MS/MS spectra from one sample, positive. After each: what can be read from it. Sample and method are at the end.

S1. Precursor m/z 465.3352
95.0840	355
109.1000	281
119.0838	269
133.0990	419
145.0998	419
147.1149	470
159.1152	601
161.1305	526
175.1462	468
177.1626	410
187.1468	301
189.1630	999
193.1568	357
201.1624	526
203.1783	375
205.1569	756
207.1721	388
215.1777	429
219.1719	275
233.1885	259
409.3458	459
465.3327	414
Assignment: Ion C29H46NaO3+, likely [M+Na]+ of C29H46O3; structure open. tR 6.6 min.
Peak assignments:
- 95.0840: C7H11+
- 109.1000: C8H13+
- 119.0838: C9H11+
- 133.0990: C10H13+
- 145.0998: C11H13+
- 147.1149: C11H15+
- 159.1152: C12H15+
- 161.1305: C12H17+
- 175.1462: C13H19+
- 177.1626: C13H21+
- 187.1468: C14H19+
- 189.1630: C14H21+
- 193.1568: C13H21O+
- 201.1624: C15H21+
- 203.1783: C15H23+
- 205.1569: C14H21O+
- 207.1721: C14H23O+
- 215.1777: C16H23+
- 219.1719: C15H23O+
- 233.1885: C16H25O+
- 465.3327: C29H46NaO3+ precursor

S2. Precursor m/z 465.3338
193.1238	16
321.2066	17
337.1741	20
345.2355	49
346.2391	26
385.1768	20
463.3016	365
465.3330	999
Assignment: Best ion formula, uncertain: C29H46NaO3+. This ion alone may not settle the call. tR 7.0 min.

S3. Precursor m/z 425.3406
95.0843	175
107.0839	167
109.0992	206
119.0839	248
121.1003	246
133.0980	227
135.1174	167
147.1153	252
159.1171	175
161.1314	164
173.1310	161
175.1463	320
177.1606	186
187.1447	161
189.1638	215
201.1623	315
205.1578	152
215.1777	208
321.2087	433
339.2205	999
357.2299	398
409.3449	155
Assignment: Best ion formula, uncertain: C29H45O2+. tR 7.0 min.
Peak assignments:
- 95.0843: C7H11+
- 107.0839: C8H11+
- 109.0992: C8H13+
- 119.0839: C9H11+
- 121.1003: C9H13+
- 147.1153: C11H15+
- 161.1314: C12H17+
- 173.1310: C13H17+
- 175.1463: C13H19+
- 177.1606: C13H21+
- 187.1447: C14H19+
- 201.1623: C15H21+
- 205.1578: C14H21O+
- 215.1777: C16H23+

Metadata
Sample origin: Homo sapiens
Mass spectrometer: maXis
Preparation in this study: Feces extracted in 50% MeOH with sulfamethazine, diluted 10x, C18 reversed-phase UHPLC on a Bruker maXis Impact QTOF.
Run details: treatment: no buffer; method: C18 RP-UHPLC, Bruker maXis Impact; extract: 50% methanol; material: feces; clinical group: HIV infection with opioid and methamphetamine addiction
Title: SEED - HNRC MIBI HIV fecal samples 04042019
